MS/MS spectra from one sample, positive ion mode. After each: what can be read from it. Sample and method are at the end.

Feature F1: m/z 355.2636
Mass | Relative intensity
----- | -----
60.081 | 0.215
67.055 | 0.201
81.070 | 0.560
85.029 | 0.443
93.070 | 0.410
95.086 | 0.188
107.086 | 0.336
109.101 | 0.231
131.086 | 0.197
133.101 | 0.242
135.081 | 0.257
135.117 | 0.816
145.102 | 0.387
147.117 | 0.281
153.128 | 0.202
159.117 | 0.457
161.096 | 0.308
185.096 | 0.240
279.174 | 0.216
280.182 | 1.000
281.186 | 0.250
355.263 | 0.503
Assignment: Ion formula probably C24H35O2+. (p = 0.80). tR 3.6 min.
Peaks:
67.055 C5H7+
81.070 C6H9+
85.029 C4H5O2+
93.070 C7H9+
95.086 C7H11+
107.086 C8H11+
109.101 C8H13+
131.086 C10H11+
133.101 C10H13+
135.081 C9H11O+
135.117 C10H15+
145.102 C11H13+
147.117 C11H15+
153.128 C10H17O+
159.117 C12H15+ (C12H20O2 lost)
161.096 C11H13O+ (C13H22O lost)
185.096 C13H13O+ (C11H22O lost)
280.182 C20H24O+•
355.263 C24H35O2+ precursor

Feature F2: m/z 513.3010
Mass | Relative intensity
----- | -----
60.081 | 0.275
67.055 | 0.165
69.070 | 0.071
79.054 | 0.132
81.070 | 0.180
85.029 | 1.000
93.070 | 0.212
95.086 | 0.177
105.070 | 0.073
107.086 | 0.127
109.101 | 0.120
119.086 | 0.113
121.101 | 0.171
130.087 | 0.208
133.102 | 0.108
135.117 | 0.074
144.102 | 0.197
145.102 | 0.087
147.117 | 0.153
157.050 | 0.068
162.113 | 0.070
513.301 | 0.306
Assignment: Small ions: 162.113 C7H16NO3+, 147.117 C11H15+, 145.102 C11H13+, 144.102 C7H14NO2+, 135.117 C10H15+, 133.102 C10H13+, 130.087 C6H12NO2+, 121.101 C9H13+, 119.086 C9H11+, 109.101 C8H13+, 107.086 C8H11+, 105.070 C8H9+, 95.086 C7H11+, 93.070 C7H9+, 85.029 C4H5O2+, 81.070 C6H9+, 79.054 C6H7+, 69.070 C5H9+, 67.055 C5H7+, 60.081 C3H10N+. Ranked ion formulas (unconfirmed): C22H45N2O11+ (score 0.15, explains 100%). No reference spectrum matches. tR 3.5 min.

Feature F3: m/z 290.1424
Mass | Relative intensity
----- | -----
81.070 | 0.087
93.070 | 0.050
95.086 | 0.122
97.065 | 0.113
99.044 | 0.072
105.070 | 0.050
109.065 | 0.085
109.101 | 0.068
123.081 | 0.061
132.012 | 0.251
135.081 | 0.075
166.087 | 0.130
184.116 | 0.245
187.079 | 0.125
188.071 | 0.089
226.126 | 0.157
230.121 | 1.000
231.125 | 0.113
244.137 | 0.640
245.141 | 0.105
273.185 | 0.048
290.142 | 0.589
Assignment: Ion formula probably C13H24NO4S+. (p = 0.71). tR 3.2 min.
Peaks:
81.070 C6H9+
93.070 C7H9+ (C6H15NO4S lost)
95.086 C7H11+ (C6H13NO4S lost)
97.065 C6H9O+ (C7H15NO3S lost)
99.044 C5H7O2+ (C8H17NO2S lost)
105.070 C8H9+ (C5H15NO4S lost)
109.065 C7H9O+ (C6H15NO3S lost)
109.101 C8H13+ (C5H11NO4S lost)
123.081 C8H11O+ (C5H13NO3S lost)
132.012 C4H6NO2S+ (C9H18O2 lost)
135.081 C9H11O+ (C4H13NO3S lost)
166.087 C9H12NO2+ (C4H12O2S lost)
184.116 C10H18NS+ (C3H6O4 lost)
187.079 C9H15O2S+ (C4H9NO2 lost)
226.126 C12H20NOS+ (CH2O2 + H2O lost)
230.121 C11H20NO2S+ (C2H4O2 lost)
244.137 C12H22NO2S+ (CH2O2 lost)
290.142 C13H24NO4S+ precursor

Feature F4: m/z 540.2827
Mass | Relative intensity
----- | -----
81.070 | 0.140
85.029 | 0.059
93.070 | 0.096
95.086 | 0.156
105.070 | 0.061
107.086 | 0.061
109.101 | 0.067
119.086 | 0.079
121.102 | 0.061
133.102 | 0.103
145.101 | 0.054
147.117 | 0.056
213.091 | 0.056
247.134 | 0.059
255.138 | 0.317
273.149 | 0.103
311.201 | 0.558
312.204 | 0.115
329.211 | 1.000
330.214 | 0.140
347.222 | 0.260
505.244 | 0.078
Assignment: Small ions: 147.117 C11H15+, 145.101 C11H13+, 133.102 C10H13+, 121.102 C9H13+, 119.086 C9H11+, 109.101 C8H13+, 107.086 C8H11+, 105.070 C8H9+, 95.086 C7H11+, 93.070 C7H9+, 85.029 C4H5O2+, 81.070 C6H9+. Ranked ion formulas (unconfirmed): C27H42NO10+ (score 0.24, explains 91%). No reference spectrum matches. tR 3.7 min.

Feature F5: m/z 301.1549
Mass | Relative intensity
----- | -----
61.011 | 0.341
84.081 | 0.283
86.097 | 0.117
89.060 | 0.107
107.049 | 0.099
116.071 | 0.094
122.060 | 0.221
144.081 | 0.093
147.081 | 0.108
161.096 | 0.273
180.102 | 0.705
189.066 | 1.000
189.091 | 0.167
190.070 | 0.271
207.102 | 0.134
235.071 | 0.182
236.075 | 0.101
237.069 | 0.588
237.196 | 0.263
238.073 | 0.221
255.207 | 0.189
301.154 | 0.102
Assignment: Ion formula probably C17H21N2O3+. (p = 0.84). tR 2.8 min.
Peaks:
84.081 C5H10N+
86.097 C5H12N+
107.049 C7H7O+ (C10H14N2O2 lost)
116.071 C5H10NO2+ (C12H11NO lost)
122.060 C7H8NO+ (C10H13NO2 lost)
144.081 C10H10N+ (C7H11NO3 lost)
147.081 C10H11O+ (C7H10N2O2 lost)
161.096 C11H13O+ (C6H8N2O2 lost)
180.102 C10H14NO2+ (C7H7NO lost)
189.066 C10H9N2O2+ (C7H12O lost)
189.091 C12H13O2+ (C5H8N2O lost)
207.102 C12H15O3+ (C5H6N2 lost)
301.154 C17H21N2O3+ precursor

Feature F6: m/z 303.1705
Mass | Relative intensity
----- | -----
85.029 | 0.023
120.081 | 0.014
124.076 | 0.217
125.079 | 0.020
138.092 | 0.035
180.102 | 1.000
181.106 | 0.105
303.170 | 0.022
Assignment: Ion formula probably C17H23N2O3+. May be an in-source fragment. (p = 0.53). tR 3.7 min.
Peaks:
124.076 C7H10NO+ (C10H13NO2 lost)
180.102 C10H14NO2+ (C7H9NO lost)
303.170 C17H23N2O3+ precursor

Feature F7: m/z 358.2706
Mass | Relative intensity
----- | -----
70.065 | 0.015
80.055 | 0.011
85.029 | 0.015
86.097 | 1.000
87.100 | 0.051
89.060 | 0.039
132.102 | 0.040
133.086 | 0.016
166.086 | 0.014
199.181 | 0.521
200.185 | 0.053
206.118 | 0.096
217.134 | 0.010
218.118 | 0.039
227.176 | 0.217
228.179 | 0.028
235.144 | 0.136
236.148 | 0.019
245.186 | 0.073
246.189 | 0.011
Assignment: C18H36N3O4+; most likely C18H35N3O4 as [M+H]+. No structure assigned. (p = 0.97). tR 3.0 min.
Possible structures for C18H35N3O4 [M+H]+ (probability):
Leu-leu-leu, CC(C)CC(N)C(=O)NC(CC(C)C)C(=O)NC(CC(C)C)C(=O)O 0.15
Ile-Ile-Ile, CCC(C)C(N)C(=O)NC(C(=O)NC(C(=O)O)C(C)CC)C(C)CC 0.04
none of these 0.81
Peaks:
86.097 C5H12N+
199.181 C11H23N2O+ (C7H13NO3 lost)
227.176 C12H23N2O2+ (C6H13NO2 lost)
245.186 C12H25N2O3+ (C6H11NO lost)

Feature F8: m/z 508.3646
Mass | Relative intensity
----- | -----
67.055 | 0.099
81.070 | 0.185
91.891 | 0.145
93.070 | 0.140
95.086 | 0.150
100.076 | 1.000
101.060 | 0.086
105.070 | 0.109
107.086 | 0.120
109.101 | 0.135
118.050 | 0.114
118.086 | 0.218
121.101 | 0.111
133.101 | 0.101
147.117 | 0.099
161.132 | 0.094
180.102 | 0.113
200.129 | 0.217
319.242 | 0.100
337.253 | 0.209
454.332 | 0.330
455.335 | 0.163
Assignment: Tentatively Val-CA, CC(C)C(NC(=O)CCC(C)C1CCC2C3C(O)CC4CC(O)CCC4(C)C3CC(O)C12C)C(=O)O or a related isomer (C29H49NO6, [M+H]+). Likely class: Steroids and steroid derivatives. (p = 0.67). tR 3.8 min.
Peaks:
67.055 C5H7+
81.070 C6H9+
93.070 C7H9+
95.086 C7H11+
100.076 C5H10NO+
101.060 C5H9O2+
105.070 C8H9+
107.086 C8H11+
109.101 C8H13+
118.050 C4H8NO3+
118.086 C5H12NO2+
121.101 C9H13+
133.101 C10H13+
147.117 C11H15+
161.132 C12H17+
180.102 C10H14NO2+
200.129 C10H18NO3+
454.332 C29H44NO3+ (3 H2O lost)

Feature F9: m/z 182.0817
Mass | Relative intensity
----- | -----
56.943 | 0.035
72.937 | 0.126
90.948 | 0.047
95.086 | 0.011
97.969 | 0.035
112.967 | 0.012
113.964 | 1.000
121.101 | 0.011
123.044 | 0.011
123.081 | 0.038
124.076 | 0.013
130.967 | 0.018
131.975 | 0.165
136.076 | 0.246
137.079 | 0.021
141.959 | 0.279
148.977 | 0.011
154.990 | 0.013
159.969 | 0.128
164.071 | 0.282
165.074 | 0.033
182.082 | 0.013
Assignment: Ion formula probably C9H12NO3+. Some main peaks are unassigned, so the spectrum may be mixed. tR 2.7 min.

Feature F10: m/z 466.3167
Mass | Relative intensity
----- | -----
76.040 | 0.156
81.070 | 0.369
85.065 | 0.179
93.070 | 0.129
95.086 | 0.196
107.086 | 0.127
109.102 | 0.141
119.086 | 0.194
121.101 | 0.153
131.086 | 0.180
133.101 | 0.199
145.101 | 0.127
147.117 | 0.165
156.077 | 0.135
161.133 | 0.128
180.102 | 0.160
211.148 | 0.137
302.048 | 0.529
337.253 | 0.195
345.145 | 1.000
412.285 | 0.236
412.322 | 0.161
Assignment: Ion formula probably C26H44NO6+. (p = 0.76). tR 3.6 min.
Peaks:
76.040 C2H6NO2+
81.070 C6H9+
85.065 C5H9O+
93.070 C7H9+
95.086 C7H11+
107.086 C8H11+
109.102 C8H13+
119.086 C9H11+
121.101 C9H13+
131.086 C10H11+
133.101 C10H13+
145.101 C11H13+
147.117 C11H15+
161.133 C12H17+
180.102 C10H14NO2+
211.148 C16H19+
337.253 C24H33O+ (C2H11NO5 lost)
412.285 C26H38NO3+ (3 H2O lost)

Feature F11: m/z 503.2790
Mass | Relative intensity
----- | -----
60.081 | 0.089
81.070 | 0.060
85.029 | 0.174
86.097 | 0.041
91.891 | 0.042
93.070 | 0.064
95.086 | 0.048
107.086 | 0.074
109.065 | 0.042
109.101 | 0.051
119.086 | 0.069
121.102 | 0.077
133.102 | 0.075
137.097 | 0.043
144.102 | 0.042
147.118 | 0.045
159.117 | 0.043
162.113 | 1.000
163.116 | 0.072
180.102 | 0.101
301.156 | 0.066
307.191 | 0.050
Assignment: Small ions: 162.113 C7H16NO3+, 133.102 C10H13+, 121.102 C9H13+, 119.086 C9H11+, 109.101 C8H13+, 107.086 C8H11+, 93.070 C7H9+, 85.029 C4H5O2+, 81.070 C6H9+, 60.081 C3H10N+. No formula scored well. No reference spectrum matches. tR 3.4 min.

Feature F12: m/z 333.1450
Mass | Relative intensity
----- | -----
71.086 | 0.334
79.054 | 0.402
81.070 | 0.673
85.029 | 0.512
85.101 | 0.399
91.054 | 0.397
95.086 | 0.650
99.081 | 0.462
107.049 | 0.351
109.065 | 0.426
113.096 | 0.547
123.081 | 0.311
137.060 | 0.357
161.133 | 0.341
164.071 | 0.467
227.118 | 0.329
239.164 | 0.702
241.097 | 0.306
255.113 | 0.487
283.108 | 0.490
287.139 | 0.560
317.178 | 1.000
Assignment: C17H21N2O5+; most likely C17H20N2O5 as [M+H]+. No structure assigned. A better scan would help confirm this. (p = 0.85). tR 3.1 min.
Peaks:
71.086 C5H11+
79.054 C6H7+
81.070 C6H9+
85.029 C4H5O2+
85.101 C6H13+
91.054 C7H7+
95.086 C7H11+
99.081 C6H11O+
107.049 C7H7O+
109.065 C7H9O+
113.096 C7H13O+
123.081 C8H11O+
137.060 C8H9O2+ (C9H12N2O3 lost)
161.133 C12H17+ (C5H4N2O5 lost)
164.071 C9H10NO2+ (C8H11NO3 lost)
227.118 C14H15N2O+ (C3H6O4 lost)
241.097 C14H13N2O2+ (C3H8O3 lost)
255.113 C15H15N2O2+ (C2H6O3 lost)
283.108 C16H15N2O3+ (CH6O2 lost)
287.139 C16H19N2O3+ (CH2O2 lost)

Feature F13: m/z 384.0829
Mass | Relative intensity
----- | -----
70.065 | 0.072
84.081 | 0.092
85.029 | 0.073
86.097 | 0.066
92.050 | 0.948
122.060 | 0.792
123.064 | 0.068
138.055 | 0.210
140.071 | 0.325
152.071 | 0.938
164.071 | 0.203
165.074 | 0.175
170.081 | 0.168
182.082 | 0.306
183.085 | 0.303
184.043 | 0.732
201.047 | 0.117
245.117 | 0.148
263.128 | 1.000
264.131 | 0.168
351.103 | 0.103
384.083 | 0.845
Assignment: C16H16F2N3O4S+; most likely C16H15F2N3O4S as [M+H]+. No structure assigned. Likely class: Benzimidazoles. (p = 0.85). tR 2.9 min.
Possible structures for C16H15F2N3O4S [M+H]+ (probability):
Pantoprazole, COc1ccnc(CS(=O)c2nc3cc(OC(F)F)ccc3[nH]2)c1OC 0.19
COc1ccnc(CSc2nc3cc(O)c(OC(F)F)cc3[nH]2)c1OC (in silico) 0.05
none of these 0.76
Peaks:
70.065 C4H8N+
84.081 C5H10N+
85.029 C4H5O2+
86.097 C5H12N+
92.050 C6H6N+
122.060 C7H8NO+
152.071 C8H10NO2+
164.071 C9H10NO2+
201.047 C8H7F2N2O2+ (C8H9NO2S lost)
351.103 C16H15F2N3O4+•
384.083 C16H16F2N3O4S+ precursor

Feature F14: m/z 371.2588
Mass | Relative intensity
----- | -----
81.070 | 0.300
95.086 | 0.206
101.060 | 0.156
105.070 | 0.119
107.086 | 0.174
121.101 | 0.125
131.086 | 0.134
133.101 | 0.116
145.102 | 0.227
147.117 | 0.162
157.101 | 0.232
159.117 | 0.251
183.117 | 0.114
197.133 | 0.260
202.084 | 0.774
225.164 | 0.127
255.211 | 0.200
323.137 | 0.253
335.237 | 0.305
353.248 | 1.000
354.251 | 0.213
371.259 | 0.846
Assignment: C24H35O3+; most likely C24H38O5 as [M+H-2H2O]+. No structure assigned. (p = 0.82). tR 3.7 min.
Peaks:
81.070 C6H9+
95.086 C7H11+
101.060 C5H9O2+
105.070 C8H9+
107.086 C8H11+
121.101 C9H13+
131.086 C10H11+
133.101 C10H13+
145.102 C11H13+
147.117 C11H15+
157.101 C12H13+
159.117 C12H15+
183.117 C14H15+ (C10H20O3 lost)
197.133 C15H17+ (C9H18O3 lost)
225.164 C17H21+ (C7H14O3 lost)
255.211 C19H27+ (C5H8O3 lost)
335.237 C24H31O+ (2 H2O lost)
353.248 C24H33O2+ (H2O lost)
371.259 C24H35O3+ precursor

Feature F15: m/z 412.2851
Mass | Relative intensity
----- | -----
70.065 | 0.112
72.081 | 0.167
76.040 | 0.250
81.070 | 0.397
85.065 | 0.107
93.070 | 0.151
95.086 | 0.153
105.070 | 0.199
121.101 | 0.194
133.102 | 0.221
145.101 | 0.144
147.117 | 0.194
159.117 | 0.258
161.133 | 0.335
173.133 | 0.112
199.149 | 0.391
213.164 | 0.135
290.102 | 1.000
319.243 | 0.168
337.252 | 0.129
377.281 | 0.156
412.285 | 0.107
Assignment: C26H38NO3+; most likely C26H41NO5 as [M+H-2H2O]+. No structure assigned. Likely class: Steroids and steroid derivatives. (p = 0.86). tR 3.5 min.
Peaks:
70.065 C4H8N+
72.081 C4H10N+
76.040 C2H6NO2+
81.070 C6H9+
85.065 C5H9O+
93.070 C7H9+
95.086 C7H11+
105.070 C8H9+
121.101 C9H13+
133.102 C10H13+
145.101 C11H13+
147.117 C11H15+
159.117 C12H15+
161.133 C12H17+
173.133 C13H17+
199.149 C15H19+
213.164 C16H21+ (C10H17NO3 lost)
319.243 C24H31+ (C2H7NO3 lost)
337.252 C24H33O+ (C2H5NO2 lost)
412.285 C26H38NO3+ precursor

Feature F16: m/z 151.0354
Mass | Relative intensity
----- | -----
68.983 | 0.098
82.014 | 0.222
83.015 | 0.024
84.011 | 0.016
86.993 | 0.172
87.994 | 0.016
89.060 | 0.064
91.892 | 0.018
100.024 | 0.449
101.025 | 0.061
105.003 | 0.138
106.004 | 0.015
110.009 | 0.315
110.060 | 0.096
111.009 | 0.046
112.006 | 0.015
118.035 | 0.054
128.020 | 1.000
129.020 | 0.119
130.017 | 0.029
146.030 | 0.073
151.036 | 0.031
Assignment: Reads as magnesium adduct ion (MgC5H7N2O2+). (p = 0.79). tR 3.8 min.

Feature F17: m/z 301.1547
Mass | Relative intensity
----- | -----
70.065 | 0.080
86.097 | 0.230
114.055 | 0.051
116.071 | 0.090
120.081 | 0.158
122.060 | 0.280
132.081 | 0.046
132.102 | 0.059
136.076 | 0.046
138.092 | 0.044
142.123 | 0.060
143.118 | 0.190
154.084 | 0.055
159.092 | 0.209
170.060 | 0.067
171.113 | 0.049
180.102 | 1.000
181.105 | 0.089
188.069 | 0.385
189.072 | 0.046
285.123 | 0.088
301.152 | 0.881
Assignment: Small ions: 159.092 C10H11N2+, 143.118 C7H15N2O+, 142.123 C8H16NO+, 132.102 C6H14NO2+, 122.060 C7H8NO+, 120.081 C8H10N+, 116.071 C5H10NO2+, 114.055 C5H8NO2+, 86.097 C5H12N+, 70.065 C4H8N+. No formula scored well. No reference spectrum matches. tR 2.6 min.

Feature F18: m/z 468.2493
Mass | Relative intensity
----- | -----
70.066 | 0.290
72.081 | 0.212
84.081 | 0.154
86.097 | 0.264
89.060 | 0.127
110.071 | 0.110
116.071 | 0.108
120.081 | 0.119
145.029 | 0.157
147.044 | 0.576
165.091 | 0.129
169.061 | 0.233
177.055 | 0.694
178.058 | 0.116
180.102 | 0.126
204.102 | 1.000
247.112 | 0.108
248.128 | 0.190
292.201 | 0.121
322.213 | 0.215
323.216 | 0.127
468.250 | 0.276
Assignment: Tentatively COc1cc(C=CC(=O)NCCCCNCCCNC(=O)C=Cc2ccc(O)cc2)ccc1O or a related isomer (C26H33N3O5, [M+H]+). (p = 0.51). tR 2.9 min.
Possible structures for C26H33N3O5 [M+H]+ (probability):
COc1cc(C=CC(=O)NCCCCNCCCNC(=O)C=Cc2ccc(O)cc2)ccc1O 0.30
COc1cc(C=CC(=O)NCCCCN(CCCN)C(=O)C=Cc2ccc(O)cc2)ccc1O 0.14
COc1cc(C=CC(=O)N(CCCCN)CCCNC(=O)C=Cc2ccc(O)cc2)ccc1O 0.13
COc1cc(C=CC(=O)NCCCN(CCCCN)C(=O)C=Cc2ccc(O)cc2)ccc1O 0.05
COc1cc(C=CC(=O)N(CCCN)CCCCNC(=O)C=Cc2ccc(O)cc2)ccc1O 0.04
none of these 0.34
Peaks:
70.066 C4H8N+
72.081 C4H10N+
84.081 C5H10N+
86.097 C5H12N+
110.071 C5H8N3+
116.071 C5H10NO2+
120.081 C8H10N+
145.029 C9H5O2+
147.044 C9H7O2+
165.091 C10H13O2+
169.061 C7H9N2O3+
177.055 C10H9O3+
180.102 C10H14NO2+
204.102 C12H14NO2+
247.112 C18H15O+
248.128 C14H18NO3+
292.201 C16H26N3O2+ (C10H8O3 lost)
322.213 C17H28N3O3+ (C9H6O2 lost)
468.250 C26H34N3O5+ precursor

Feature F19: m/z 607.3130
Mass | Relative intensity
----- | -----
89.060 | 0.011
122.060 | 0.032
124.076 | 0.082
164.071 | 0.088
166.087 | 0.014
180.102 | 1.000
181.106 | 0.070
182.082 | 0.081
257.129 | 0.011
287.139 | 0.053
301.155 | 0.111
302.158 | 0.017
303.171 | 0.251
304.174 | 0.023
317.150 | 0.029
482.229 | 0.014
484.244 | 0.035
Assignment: C33H43N4O7+; most likely C33H42N4O7 as [M+H]+. No structure assigned. (p = 0.89). tR 3.7 min.
Peaks:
124.076 C7H10NO+
164.071 C9H10NO2+
180.102 C10H14NO2+
182.082 C9H12NO3+
287.139 C16H19N2O3+
301.155 C17H21N2O3+
303.171 C17H23N2O3+

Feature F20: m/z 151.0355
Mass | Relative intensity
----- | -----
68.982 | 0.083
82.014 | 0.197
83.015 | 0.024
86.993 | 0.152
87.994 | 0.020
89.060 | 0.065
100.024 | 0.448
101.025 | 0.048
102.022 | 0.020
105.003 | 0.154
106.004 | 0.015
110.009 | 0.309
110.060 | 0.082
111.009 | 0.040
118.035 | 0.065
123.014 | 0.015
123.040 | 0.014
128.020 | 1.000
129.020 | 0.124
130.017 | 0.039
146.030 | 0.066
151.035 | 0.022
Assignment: Reads as magnesium adduct ion (MgC5H7N2O2+). (p = 0.79). tR 3.4 min.

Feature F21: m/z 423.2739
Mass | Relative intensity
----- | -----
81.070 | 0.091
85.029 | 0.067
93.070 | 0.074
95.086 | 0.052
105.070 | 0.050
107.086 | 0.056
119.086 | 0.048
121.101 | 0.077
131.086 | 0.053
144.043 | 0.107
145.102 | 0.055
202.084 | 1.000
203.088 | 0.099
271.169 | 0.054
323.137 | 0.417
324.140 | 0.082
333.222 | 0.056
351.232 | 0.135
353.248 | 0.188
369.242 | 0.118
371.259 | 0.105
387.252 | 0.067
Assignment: Losses from the precursor: 3 H2O to 369.242. Small ions: 145.102 C11H13+, 131.086 C10H11+, 121.101 C9H13+, 107.086 C8H11+, 105.070 C8H9+, 95.086 C7H11+, 93.070 C7H9+, 85.029 C4H5O2+, 81.070 C6H9+. No formula scored well. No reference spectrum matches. tR 3.6 min.

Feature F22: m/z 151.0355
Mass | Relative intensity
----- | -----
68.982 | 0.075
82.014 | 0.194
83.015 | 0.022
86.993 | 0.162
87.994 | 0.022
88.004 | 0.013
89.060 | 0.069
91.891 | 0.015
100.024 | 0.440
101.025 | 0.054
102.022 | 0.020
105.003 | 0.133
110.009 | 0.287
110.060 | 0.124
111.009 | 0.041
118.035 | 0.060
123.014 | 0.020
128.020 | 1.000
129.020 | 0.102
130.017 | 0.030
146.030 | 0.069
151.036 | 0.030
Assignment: Reads as magnesium adduct ion (MgC5H7N2O2+). (p = 0.79). tR 2.9 min.

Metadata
Source: Homo sapiens
Instrument: Q Exactive
Study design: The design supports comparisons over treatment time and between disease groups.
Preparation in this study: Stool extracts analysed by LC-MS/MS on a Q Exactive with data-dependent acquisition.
Sample: clinical group: inflammatory bowel disease; material: feces; time: week 0
Dataset: Untargeted Metabolomics Samples UCSD
Tags: untargeted metabolomics, LCMS
